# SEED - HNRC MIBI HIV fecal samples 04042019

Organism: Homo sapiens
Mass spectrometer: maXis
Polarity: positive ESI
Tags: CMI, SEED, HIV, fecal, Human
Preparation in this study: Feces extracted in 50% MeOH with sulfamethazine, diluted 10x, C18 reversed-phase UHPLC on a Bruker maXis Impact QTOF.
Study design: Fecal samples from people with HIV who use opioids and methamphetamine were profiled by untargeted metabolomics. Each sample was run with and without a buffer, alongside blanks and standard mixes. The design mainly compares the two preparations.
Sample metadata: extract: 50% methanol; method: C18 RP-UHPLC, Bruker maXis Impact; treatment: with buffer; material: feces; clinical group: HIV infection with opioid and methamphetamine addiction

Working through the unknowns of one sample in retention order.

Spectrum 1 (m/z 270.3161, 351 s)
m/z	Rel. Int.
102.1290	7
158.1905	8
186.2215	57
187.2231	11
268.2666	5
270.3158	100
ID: Ion formula C18H40N+; adduct and structure open. A better scan would help confirm this.

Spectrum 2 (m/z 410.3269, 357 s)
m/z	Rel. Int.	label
135.1172	11	C10H15+
147.1177	10	C11H15+
149.1329	11	C11H17+
161.1326	13	C12H17+
175.1486	9	C13H19+
195.1378	8	C12H19O2+
215.1786	14
221.1541	10	C14H21O2+
247.1691	12
261.1863	8
339.2679	9
355.2649	8
357.2787	100	C24H37O2+
358.2822	29
ID: Likely Deoxycholic acid, CC(CCC(=O)O)C1CCC2C3CCC4CC(O)CCC4(C)C3CC(O)C12C or a close isomer (C24H40O4, [M+NH4]+). Class: Steroids and steroid derivatives.
Candidates for C24H40O4 [M+NH4]+, with the chance of each: Deoxycholic acid, CC(CCC(=O)O)C1CCC2C3CCC4CC(O)CCC4(C)C3CC(O)C12C, p=0.41; Hyodeoxycholic acid, CC(CCC(=O)O)C1CCC2C3CC(O)C4CC(O)CCC4(C)C3CCC12C, p=0.08; ChenoDeoxyCholic acid, CC(CCC(=O)O)C1CCC2C3C(O)CC4CC(O)CCC4(C)C3CCC12C, p=0.08; CC(CCC(=O)O)C1CCC2C3CCC4CC(O)CCC4(C)C3C(O)CC12C, p=0.04; 11beta,12beta-Dihydroxy-5beta-cholan-24-oic Acid, CC(CCC(=O)O)C1CCC2C3CCC4CCCCC4(C)C3C(O)C(O)C12C, p=0.04; something else, p=0.35

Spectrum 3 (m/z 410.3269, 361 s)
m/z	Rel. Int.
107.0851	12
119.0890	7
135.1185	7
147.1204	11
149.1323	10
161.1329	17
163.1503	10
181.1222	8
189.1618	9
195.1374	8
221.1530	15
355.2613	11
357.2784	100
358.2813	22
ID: Likely formula C24H40O4 ([M+NH4]+, ion C24H44NO4+).

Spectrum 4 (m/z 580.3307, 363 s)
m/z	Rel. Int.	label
140.0528	37	C7H10NS+
142.9385	13
171.0959	57	C8H15N2S+
197.0742	100
250.1588	37	C10H24N3O2S+
268.1491	98	C13H22N3OS+
269.1520	20
285.1976	34	C18H25N2O+
286.2003	13
296.1430	36	C14H22N3O2S+
311.1268	59	C17H17N3O3+•
312.1320	14
392.2353	9	C24H30N3O2+
410.2426	31	C25H34N2OS+•
ID: Tentatively CC(C)c1nc(CN(C)C(=O)NC(C(=O)NC(Cc2ccccc2)CC(O)C(N)Cc2ccccc2)C(C)C)cs1 or a related isomer (C32H45N5O3S, [M+H]+). Class: Carboxylic acids and derivatives.
Candidates for C32H45N5O3S [M+H]+, with the chance of each: CC(C)c1nc(CN(C)C(=O)NC(C(=O)NC(Cc2ccccc2)CC(O)C(N)Cc2ccccc2)C(C)C)cs1, p=0.45; something else, p=0.55

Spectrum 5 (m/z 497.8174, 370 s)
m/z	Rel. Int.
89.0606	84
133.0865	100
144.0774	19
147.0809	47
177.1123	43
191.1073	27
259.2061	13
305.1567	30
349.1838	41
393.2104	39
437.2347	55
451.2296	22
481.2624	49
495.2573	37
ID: Low-mass fragments fit 144.0774 C5H10N3O2+, 133.0865 C6H13O3+, 89.0606 C4H9O2+. Often a marker: 133.0865 (polyethylene glycol unit), 89.0606 (polyethylene glycol unit); isomers are possible.

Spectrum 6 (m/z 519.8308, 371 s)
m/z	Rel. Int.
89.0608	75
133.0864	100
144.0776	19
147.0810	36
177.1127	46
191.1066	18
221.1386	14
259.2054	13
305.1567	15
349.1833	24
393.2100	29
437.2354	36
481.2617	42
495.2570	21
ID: Low-mass fragments fit 133.0864 C6H13O3+, 89.0608 C4H9O2+. Often a marker: 133.0864 (polyethylene glycol unit), 89.0608 (polyethylene glycol unit); isomers are possible.

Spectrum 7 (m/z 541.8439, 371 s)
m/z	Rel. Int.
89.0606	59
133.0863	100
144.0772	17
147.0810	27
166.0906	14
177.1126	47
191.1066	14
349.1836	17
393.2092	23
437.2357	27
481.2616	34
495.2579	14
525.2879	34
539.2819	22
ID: Low-mass fragments fit 144.0772 C5H10N3O2+, 89.0606 C4H9O2+. Often a marker: 89.0606 (polyethylene glycol unit); isomers are possible.

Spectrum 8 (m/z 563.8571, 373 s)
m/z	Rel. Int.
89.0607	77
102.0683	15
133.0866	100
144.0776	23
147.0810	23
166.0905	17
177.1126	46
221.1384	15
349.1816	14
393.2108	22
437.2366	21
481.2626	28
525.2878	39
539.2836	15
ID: Low-mass fragments fit 133.0866 C6H13O3+, 89.0607 C4H9O2+. Often a marker: 133.0866 (polyethylene glycol unit), 89.0607 (polyethylene glycol unit); isomers are possible.

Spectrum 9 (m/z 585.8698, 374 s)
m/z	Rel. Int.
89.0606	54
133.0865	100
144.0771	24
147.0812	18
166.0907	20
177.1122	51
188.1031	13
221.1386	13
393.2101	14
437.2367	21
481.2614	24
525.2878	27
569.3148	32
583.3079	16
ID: Low-mass fragments fit 144.0771 C5H10N3O2+, 133.0865 C6H13O3+, 89.0606 C4H9O2+. Often a marker: 133.0865 (polyethylene glycol unit), 89.0606 (polyethylene glycol unit); isomers are possible.

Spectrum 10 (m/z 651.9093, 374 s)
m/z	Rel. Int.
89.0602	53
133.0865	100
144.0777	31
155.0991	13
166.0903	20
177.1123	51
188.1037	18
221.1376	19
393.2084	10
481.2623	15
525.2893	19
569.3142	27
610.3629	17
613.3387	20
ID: Low-mass fragments fit 133.0865 C6H13O3+, 89.0602 C4H9O2+. Often a marker: 133.0865 (polyethylene glycol unit), 89.0602 (polyethylene glycol unit); isomers are possible.

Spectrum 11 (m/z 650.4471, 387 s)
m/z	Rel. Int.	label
89.0603	47	C4H9O2+
121.0642	16
133.0857	100	C6H13O3+
147.0813	24	C10H11O+
163.1115	12	C11H15O+
165.0906	22
177.1129	35	C8H17O4+
219.1755	78	C15H23O+
220.1786	13
263.2004	84	C17H27O2+
307.2242	13
633.4209	16	C33H61O11+
634.4287	15
650.4464	35	C33H64NO11+ precursor
ID: Tentatively CCCCCCCCOc1ccc(COCCOCCOCCOCCOCCOCCOCCOCCOCCO)cc1 or a related isomer (C33H60O11, [M+NH4]+).

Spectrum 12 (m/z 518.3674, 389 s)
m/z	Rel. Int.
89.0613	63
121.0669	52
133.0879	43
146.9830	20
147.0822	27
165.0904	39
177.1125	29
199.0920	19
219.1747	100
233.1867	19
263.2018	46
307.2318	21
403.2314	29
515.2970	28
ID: Best ion formula, uncertain: C27H52NO8+. A better scan would help confirm this.

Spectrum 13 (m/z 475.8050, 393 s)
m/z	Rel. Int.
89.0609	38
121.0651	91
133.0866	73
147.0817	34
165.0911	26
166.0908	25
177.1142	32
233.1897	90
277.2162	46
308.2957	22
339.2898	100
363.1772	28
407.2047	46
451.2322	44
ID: Low-mass fragments fit 133.0866 C6H13O3+, 89.0609 C4H9O2+. Often a marker: 133.0866 (polyethylene glycol unit), 89.0609 (polyethylene glycol unit); isomers are possible.

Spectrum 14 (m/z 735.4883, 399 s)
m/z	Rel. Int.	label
87.0450	10	C4H7O2+
89.0606	46	C4H9O2+
121.0654	22	C8H9O+
133.0865	90	C6H13O3+
147.0809	21	C10H11O+
149.0966	10	C10H13O+
165.0916	24	C10H13O2+
177.1128	37	C8H17O4+
233.1904	80	C16H25O+
234.1939	16
259.2059	12	C18H27O+
277.2165	100	C18H29O2+
278.2197	22
321.2426	12	C20H33O3+
ID: Tentatively CCCCCCCCc1ccc(OCCOCCOCCOCCOCCOCCOCCOCCOCCOCCOCCOCCO)cc1 or a related isomer (C38H70O13, [M+H]+).
Candidates for C38H70O13 [M+H]+, with the chance of each: CC(C)(C)CC(C)(C)c1ccc(OCCOCCOCCOCCOCCOCCOCCOCCOCCOCCOCCOCCO)cc1, p=0.30; CCCCCCCCc1ccc(OCCOCCOCCOCCOCCOCCOCCOCCOCCOCCOCCOCCO)cc1, p=0.16; something else, p=0.54

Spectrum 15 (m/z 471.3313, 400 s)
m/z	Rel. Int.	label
89.0606	41
121.0654	98	C8H9O+
122.0686	9
133.0864	41
147.0808	34	C10H11O+
149.0965	11	C10H13O+
165.0915	53	C10H13O2+
177.1145	10
209.1175	14	C12H17O3+
233.1902	100	C16H25O+
234.1937	20
277.2163	52	C18H29O2+
278.2200	10
359.2058	10
ID: Tentatively CC(C)(C)CC(C)(C)c1ccc(OCCOCCOCCOCCOCCOCCO)cc1 (C26H46O7, [M+H]+). Class: Benzene and substituted derivatives.
Candidates for C26H46O7 [M+H]+, with the chance of each: CC(C)(C)CC(C)(C)c1ccc(OCCOCCOCCOCCOCCOCCO)cc1, p=0.64; something else, p=0.36

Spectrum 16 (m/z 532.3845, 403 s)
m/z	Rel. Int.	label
89.0608	52
121.0655	59	C8H9O+
133.0865	85
147.0813	29	C10H11O+
165.0916	63	C10H13O2+
177.1128	32
209.1177	25	C12H17O3+
233.1906	100	C16H25O+
234.1941	21
277.2166	99	C18H29O2+
278.2201	21
321.2418	13
403.2323	42
515.3572	30
ID: Likely CC(C)(C)CC(C)(C)c1ccc(OCCOCCOCCOCCOCCOCCOCCO)cc1 (C28H50O8, [M+NH4]+). Class: Benzene and substituted derivatives.
Candidates for C28H50O8 [M+NH4]+, with the chance of each: CC(C)(C)CC(C)(C)c1ccc(OCCOCCOCCOCCOCCOCCOCCO)cc1, p=0.76; something else, p=0.24

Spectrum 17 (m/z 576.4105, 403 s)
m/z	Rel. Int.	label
89.0607	43	C4H9O2+
121.0654	34	C8H9O+
133.0864	80	C6H13O3+
147.0810	22	C10H11O+
165.0914	46	C10H13O2+
177.1129	36	C8H17O4+
209.1174	18	C12H17O3+
233.1904	80	C16H25O+
234.1939	15
277.2165	100	C18H29O2+
278.2202	21
447.2586	24	C22H39O9+
559.3832	31
576.4095	12	C30H58NO9+ precursor
ID: Tentatively Anapoe-X-114, CC(C)(C)CC(C)(C)c1ccc(OCCOCCOCCOCCOCCOCCOCCOCCO)cc1 (C30H54O9, [M+NH4]+). Class: Benzene and substituted derivatives.
Candidates for C30H54O9 [M+NH4]+, with the chance of each: Anapoe-X-114, CC(C)(C)CC(C)(C)c1ccc(OCCOCCOCCOCCOCCOCCOCCOCCO)cc1, p=0.59; something else, p=0.41

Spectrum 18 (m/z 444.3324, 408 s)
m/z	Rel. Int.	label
89.0608	29
121.0655	100	C8H9O+
122.0681	13
133.0861	40
147.0803	21	C10H11O+
165.0913	62	C10H13O2+
166.0930	10
177.1147	12
209.1188	24	C12H17O3+
233.1902	46	C16H25O+
277.2172	25
315.1801	65	C16H27O6+
316.1827	13
337.1622	13
ID: Tentatively CC(C)(C)CC(C)(C)c1ccc(OCCOCCOCCOCCOCCO)cc1 (C24H42O6, [M+NH4]+). Class: Benzene and substituted derivatives.
Candidates for C24H42O6 [M+NH4]+, with the chance of each: CC(C)(C)CC(C)(C)c1ccc(OCCOCCOCCOCCOCCO)cc1, p=0.67; CCCCCC(C)(C)c1ccc(OCCOCCOCCOCCOCCO)cc1, p=0.04; something else, p=0.29

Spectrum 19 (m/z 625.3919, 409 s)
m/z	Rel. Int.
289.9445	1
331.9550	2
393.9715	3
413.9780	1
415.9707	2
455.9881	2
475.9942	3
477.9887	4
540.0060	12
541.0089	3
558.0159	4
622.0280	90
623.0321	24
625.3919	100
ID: Ion formula C32H58NaO10+; adduct and structure open. This ion alone may not settle the call. Some main peaks are unassigned, so the spectrum may be mixed.

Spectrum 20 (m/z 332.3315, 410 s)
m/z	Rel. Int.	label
91.0557	68
92.0588	10
240.2688	100	C16H34N+
241.2750	14
298.2467	3
332.3318	82	C23H42N+ precursor
ID: Tentatively dodecyl-[(4-ethylphenyl)methyl]-dimethylazanium, CCCCCCCCCCCC[N+](C)(C)Cc1ccc(CC)cc1 or a related isomer (C23H42N, [M]+). Class: Benzene and substituted derivatives. A better scan would help confirm this.
Candidates for C23H42N [M]+, with the chance of each: dodecyl-[(4-ethylphenyl)methyl]-dimethylazanium, CCCCCCCCCCCC[N+](C)(C)Cc1ccc(CC)cc1, p=0.67; something else, p=0.33

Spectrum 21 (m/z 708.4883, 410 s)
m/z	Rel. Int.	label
89.0600	39	C4H9O2+
121.0655	14	C8H9O+
133.0864	100	C6H13O3+
147.0813	22	C10H11O+
149.0974	18	C10H13O+
165.0910	19	C10H13O2+
177.1123	44	C8H17O4+
221.1393	23	C10H21O5+
233.1905	68	C16H25O+
277.2169	97	C18H29O2+
691.4636	39	C36H67O12+
692.4717	16
705.4203	19
708.4860	45	C36H70NO12+ precursor
ID: Tentatively Octoxynol-11, CC(C)(C)CC(C)(C)c1ccc(OCCOCCOCCOCCOCCOCCOCCOCCOCCOCCOCCO)cc1 or a related isomer (C36H66O12, [M+NH4]+).
Candidates for C36H66O12 [M+NH4]+, with the chance of each: Octoxynol-11, CC(C)(C)CC(C)(C)c1ccc(OCCOCCOCCOCCOCCOCCOCCOCCOCCOCCOCCO)cc1, p=0.37; CCCCCCCCc1ccc(OCCOCCOCCOCCOCCOCCOCCOCCOCCOCCOCCO)cc1, p=0.11; something else, p=0.52

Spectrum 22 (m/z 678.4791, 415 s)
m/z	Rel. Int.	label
89.0604	39	C4H9O2+
121.0650	29	C8H9O+
133.0867	100	C6H13O3+
147.0811	26	C10H11O+
165.0916	24	C10H13O2+
177.1128	51	C8H17O4+
209.1183	17	C12H17O3+
221.1396	15	C10H21O5+
247.2065	72	C17H27O+
291.2306	81
335.2556	15
661.4534	35	C35H65O11+
662.4591	19
678.4796	35	C35H68NO11+ precursor
ID: Tentatively CCCCCCCCCc1ccc(OCCOCCOCCOCCOCCOCCOCCOCCOCCOCCO)cc1 or a related isomer (C35H64O11, [M+NH4]+).
Candidates for C35H64O11 [M+NH4]+, with the chance of each: CCCCCCCCCc1ccc(OCCOCCOCCOCCOCCOCCOCCOCCOCCOCCO)cc1, p=0.27; CCCCCCC(C)(C)c1ccc(OCCOCCOCCOCCOCCOCCOCCOCCOCCOCCO)cc1, p=0.16; CC(C)CC(C)CC(C)c1ccc(OCCOCCOCCOCCOCCOCCOCCOCCOCCOCCO)cc1, p=0.04; something else, p=0.53

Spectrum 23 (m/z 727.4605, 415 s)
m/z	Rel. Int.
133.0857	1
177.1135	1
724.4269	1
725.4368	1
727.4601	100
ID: Ion formula C37H68NaO12+; adduct and structure open. This ion alone may not settle the call.

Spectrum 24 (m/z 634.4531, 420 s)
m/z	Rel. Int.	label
89.0603	55	C4H9O2+
121.0657	37	C8H9O+
133.0865	100	C6H13O3+
135.0822	16
147.0810	22	C10H11O+
165.0913	31	C10H13O2+
177.1132	41	C8H17O4+
247.2065	82	C17H27O+
248.2099	17
291.2313	96
292.2358	26
491.2848	14	C24H43O10+
617.4232	28
634.4491	26	C33H64NO10+ precursor
ID: Tentatively Nonoxynol-9, CCCCCCCCCc1ccc(OCCOCCOCCOCCOCCOCCOCCOCCOCCO)cc1 (C33H60O10, [M+NH4]+). Class: Phenol ethers.
Candidates for C33H60O10 [M+NH4]+, with the chance of each: Nonoxynol-9, CCCCCCCCCc1ccc(OCCOCCOCCOCCOCCOCCOCCOCCOCCO)cc1, p=0.53; CCC(C)CCC(CC)c1ccc(OCCOCCOCCOCCOCCOCCOCCOCCOCCO)cc1, p=0.07; CCC(C)CC(C)(CC)c1ccc(OCCOCCOCCOCCOCCOCCOCCOCCOCCO)cc1, p=0.06; CCCCCCC(C)(C)c1ccc(OCCOCCOCCOCCOCCOCCOCCOCCOCCO)cc1, p=0.05; something else, p=0.29

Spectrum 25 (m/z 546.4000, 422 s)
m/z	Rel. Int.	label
89.0615	43
90.0640	18
121.0657	64	C8H9O+
133.0867	82
147.0808	38	C10H11O+
165.0926	64	C10H13O2+
177.1133	42
209.1179	36	C12H17O3+
247.2051	97
291.2323	100	C19H31O2+
292.2353	24
335.2621	16
403.2335	38	C20H35O8+
529.3668	24
ID: Tentatively CCCCCCCCCc1ccc(OCCOCCOCCOCCOCCOCCOCCO)cc1 or a related isomer (C29H52O8, [M+NH4]+). Class: Benzene and substituted derivatives.
Candidates for C29H52O8 [M+NH4]+, with the chance of each: CCCCCCCCCc1ccc(OCCOCCOCCOCCOCCOCCOCCO)cc1, p=0.22; CCCCCCC(C)(C)c1ccc(OCCOCCOCCOCCOCCOCCOCCO)cc1, p=0.18; something else, p=0.60

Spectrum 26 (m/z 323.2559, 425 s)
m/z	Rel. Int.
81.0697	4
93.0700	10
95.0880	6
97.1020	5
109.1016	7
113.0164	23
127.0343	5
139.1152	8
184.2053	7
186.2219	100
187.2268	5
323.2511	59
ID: Low-mass fragments fit 109.1016 C8H13+, 93.0700 C7H9+.

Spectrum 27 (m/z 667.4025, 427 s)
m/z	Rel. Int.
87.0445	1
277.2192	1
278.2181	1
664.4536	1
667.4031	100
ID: Ion formula C34H60NaO11+; adduct and structure open. This ion alone may not settle the call.

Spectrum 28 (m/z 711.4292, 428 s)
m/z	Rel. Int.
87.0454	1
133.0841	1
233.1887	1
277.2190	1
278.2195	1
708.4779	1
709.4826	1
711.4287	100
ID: Best ion formula, uncertain: C36H64NaO12+. This ion alone may not settle the call.

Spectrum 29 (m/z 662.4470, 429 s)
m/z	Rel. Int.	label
87.0451	100	C4H7O2+
89.0597	10	C4H9O2+
121.0653	20	C8H9O+
131.0719	11
133.0858	14	C6H13O3+
147.0819	15	C10H11O+
165.0913	22	C10H13O2+
175.0959	11
219.1223	24
233.1909	54	C16H25O+
259.2045	13
277.2177	83	C18H29O2+
278.2183	22
662.4465	97	C34H64NO11+ precursor
ID: Tentatively CCCCCCCCc1ccc(OCCOCCOCCOCCOCCOCCOCCOCCOCCOC(C)=O)cc1 or a related isomer (C34H60O11, [M+NH4]+).
Candidates for C34H60O11 [M+NH4]+, with the chance of each: CCCCCCCCc1ccc(OCCOCCOCCOCCOCCOCCOCCOCCOCCOC(C)=O)cc1, p=0.22; CC(=O)OCCOCCOCCOCCOCCOCCOCCOCCOCCOc1ccc(C(C)(C)CC(C)(C)C)cc1 (in silico), p=0.06; something else, p=0.72
